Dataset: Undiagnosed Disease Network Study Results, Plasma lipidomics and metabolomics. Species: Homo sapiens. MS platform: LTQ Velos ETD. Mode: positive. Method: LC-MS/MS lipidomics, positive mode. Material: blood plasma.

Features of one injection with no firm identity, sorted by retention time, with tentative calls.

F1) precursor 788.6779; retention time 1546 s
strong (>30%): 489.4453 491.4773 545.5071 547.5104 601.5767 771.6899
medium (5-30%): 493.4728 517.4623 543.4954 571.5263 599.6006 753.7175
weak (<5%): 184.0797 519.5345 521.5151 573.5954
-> Best ion formula, uncertain: C49H90NO6+. Much of the strong signal is not assigned to this ion.

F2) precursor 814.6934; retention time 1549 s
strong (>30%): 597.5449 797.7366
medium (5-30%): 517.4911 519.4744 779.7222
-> Best ion formula, uncertain: C51H92NO6+. A better scan would help confirm this. Much of the strong signal is not assigned to this ion.

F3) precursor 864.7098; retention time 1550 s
strong (>30%): 519.4754 543.4468 [C38H57NO+•] 847.7101 [C55H93NO5+•]
medium (5-30%): 257.2325 545.4385 [C38H57O2+] 567.4341 623.5084 647.5391 [C44H71O3+] 829.6964
weak (<5%): 269.2277 [C20H29+] 287.1727 311.2462
-> Best ion formula, uncertain: C55H94NO6+. Class: Glycerolipids.

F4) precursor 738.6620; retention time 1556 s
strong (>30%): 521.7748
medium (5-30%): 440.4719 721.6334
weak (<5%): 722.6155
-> Best ion formula, uncertain: C45H88NO6+. Much of the strong signal is not assigned to this ion.

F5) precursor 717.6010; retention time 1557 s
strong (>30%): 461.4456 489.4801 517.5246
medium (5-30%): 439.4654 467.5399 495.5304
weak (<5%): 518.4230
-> The ion is C43H82NaO6+. A better scan would help confirm this.

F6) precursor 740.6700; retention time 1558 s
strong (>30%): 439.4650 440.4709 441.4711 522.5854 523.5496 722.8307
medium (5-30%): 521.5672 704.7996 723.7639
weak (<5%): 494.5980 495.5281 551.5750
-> Best ion formula, uncertain: C45H88NO6+. The selected precursor is its M+2 isotope peak.

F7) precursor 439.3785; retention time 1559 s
strong (>30%): 95.0856 [C7H11+] 109.1014 [C8H13+] 183.1750 [C12H23O+] 439.3797 [C27H51O4+ precursor]
medium (5-30%): 97.1012 [C7H13+] 123.1171 [C9H15+] 165.1643 [C12H21+]
weak (<5%): 155.1437 383.1419
-> Best ion formula, uncertain: C27H51O4+. Class: Glycerolipids.

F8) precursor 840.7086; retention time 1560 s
strong (>30%): 519.4824 [C37H61N+•] 823.7475
medium (5-30%): 543.4885 599.5806 601.5852 623.5488 805.7307
weak (<5%): 287.2580 [C17H35O3+] 521.4741 545.5103
-> Best ion formula, uncertain: C53H94NO6+.

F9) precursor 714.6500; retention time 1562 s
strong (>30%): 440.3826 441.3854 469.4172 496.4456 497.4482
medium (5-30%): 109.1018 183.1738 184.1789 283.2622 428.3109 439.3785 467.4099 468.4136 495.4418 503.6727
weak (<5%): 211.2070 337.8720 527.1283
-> Best ion formula, uncertain: C43H86NO6+. The selected precursor is its M+2 isotope peak.

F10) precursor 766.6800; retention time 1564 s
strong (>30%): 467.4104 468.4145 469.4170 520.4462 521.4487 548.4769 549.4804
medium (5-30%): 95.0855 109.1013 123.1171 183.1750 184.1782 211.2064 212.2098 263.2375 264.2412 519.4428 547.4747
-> The ion is C47H90NO6+. The selected precursor is its M+2 isotope peak.

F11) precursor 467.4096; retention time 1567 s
strong (>30%): 95.0856 [C7H11+] 109.1014 [C8H13+] 467.4107 [C29H55O4+ precursor]
medium (5-30%): 97.1012 [C7H13+] 111.1170 [C8H15+] 123.1172 [C9H15+] 137.1330 [C10H17+] 183.1750 [C12H23O+] 211.2063 [C14H27O+]
weak (<5%): 151.1487 155.1434 [C10H19O+] 165.1644 [C12H21+] 193.1954 [C14H25+]
-> Best ion formula, uncertain: C29H55O4+. Class: Glycerolipids. May be an in-source fragment.

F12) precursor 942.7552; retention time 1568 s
strong (>30%): 597.5032 [C43H65O+] 621.5137 [C41H67NO3+•] 623.4983 925.7548 [C61H99NO5+•]
medium (5-30%): 335.2486 337.2560 599.5086 645.4963 [C39H67NO6+•] 647.5255 [C40H71O6+] 907.7332 942.7654 [C61H100NO6+ precursor]
weak (<5%): 269.2211 619.4986 625.5312
-> Best ion formula, uncertain: C61H100NO6+. A better scan would help confirm this.

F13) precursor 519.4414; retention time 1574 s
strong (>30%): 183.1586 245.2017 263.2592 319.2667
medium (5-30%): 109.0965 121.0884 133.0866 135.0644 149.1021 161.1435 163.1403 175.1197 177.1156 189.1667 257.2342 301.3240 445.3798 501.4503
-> The ion is C33H59O4+. A better scan would help confirm this.

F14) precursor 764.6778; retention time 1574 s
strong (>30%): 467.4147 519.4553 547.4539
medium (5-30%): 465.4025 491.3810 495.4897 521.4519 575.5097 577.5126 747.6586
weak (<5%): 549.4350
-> The ion is C47H90NO6+. A better scan would help confirm this.

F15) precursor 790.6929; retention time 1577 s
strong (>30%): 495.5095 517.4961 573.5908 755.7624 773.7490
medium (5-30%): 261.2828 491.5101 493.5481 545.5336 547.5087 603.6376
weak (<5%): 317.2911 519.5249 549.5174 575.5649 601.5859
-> Best ion formula, uncertain: C49H92NO6+. A better scan would help confirm this.

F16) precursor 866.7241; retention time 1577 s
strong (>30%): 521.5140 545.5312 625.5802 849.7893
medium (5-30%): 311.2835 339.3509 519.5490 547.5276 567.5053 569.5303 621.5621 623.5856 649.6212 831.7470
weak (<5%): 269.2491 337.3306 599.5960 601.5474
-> Best ion formula, uncertain: C55H96NO6+.

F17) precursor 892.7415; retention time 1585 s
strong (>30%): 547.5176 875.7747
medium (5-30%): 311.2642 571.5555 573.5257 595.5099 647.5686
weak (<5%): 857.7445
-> Best ion formula, uncertain: C57H98NO6+. A better scan would help confirm this.

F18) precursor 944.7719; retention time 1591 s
strong (>30%): 599.5565 [C44H71+] 623.5410 [C42H71O3+] 927.8072
medium (5-30%): 337.3901 647.5541
weak (<5%): 311.2940 597.6446 601.5145 909.8157
-> Best ion formula, uncertain: C61H102NO6+.

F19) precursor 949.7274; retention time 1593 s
strong (>30%): 621.6105 645.6161 [C41H82NaO3+] 669.5948 [C46H78NaO+]
medium (5-30%): 646.5816 670.5959 671.5723 [C45H76NaO2+]
weak (<5%): 622.6667 623.5873 667.6152
-> Best ion formula, uncertain: C61H98NaO6+.

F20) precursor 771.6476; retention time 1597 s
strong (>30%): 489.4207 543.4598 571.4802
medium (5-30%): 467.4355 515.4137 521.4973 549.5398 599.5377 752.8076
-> The ion is C47H88NaO6+. A better scan would help confirm this.

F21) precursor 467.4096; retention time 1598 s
strong (>30%): 95.0856 [C7H11+] 109.1014 [C8H13+] 467.4108 [C29H55O4+ precursor]
medium (5-30%): 97.1012 [C7H13+] 111.1170 [C8H15+] 123.1172 [C9H15+] 137.1330 [C10H17+] 183.1750 [C12H23O+] 211.2064 [C14H27O+]
weak (<5%): 151.1485 155.1434 [C10H19O+] 165.1645 [C12H21+] 193.1957 [C14H25+]
-> Best ion formula, uncertain: C29H55O4+. Class: Glycerolipids.

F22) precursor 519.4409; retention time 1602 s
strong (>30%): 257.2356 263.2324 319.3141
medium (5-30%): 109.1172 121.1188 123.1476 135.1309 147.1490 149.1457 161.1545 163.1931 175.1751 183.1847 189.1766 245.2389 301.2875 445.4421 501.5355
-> Best ion formula, uncertain: C33H59O4+. A better scan would help confirm this.

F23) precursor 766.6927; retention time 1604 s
strong (>30%): 467.4619 521.5281 [C35H69O2+] 549.5475
medium (5-30%): 493.4846 495.5032 577.5882 749.7975
-> Best ion formula, uncertain: C47H92NO6+. A better scan would help confirm this.

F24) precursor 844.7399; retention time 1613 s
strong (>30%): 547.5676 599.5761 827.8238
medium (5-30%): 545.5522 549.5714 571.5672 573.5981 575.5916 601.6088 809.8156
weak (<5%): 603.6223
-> The ion is C53H98NO6+. A better scan would help confirm this.

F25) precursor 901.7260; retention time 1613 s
strong (>30%): 621.4885 901.7303 [C57H98NaO6+ precursor]
medium (5-30%): 599.5071 [C39H67O4+] 600.5107 622.4923
weak (<5%): 95.0858 [C7H11+] 109.1016 [C8H13+] 121.1017 123.1174 263.2383 [C18H31O+] 303.2312 597.4912 [C39H65O4+] 601.5199 619.4739 620.4753 623.5028 624.5061
-> Best ion formula, uncertain: C57H98NaO6+.
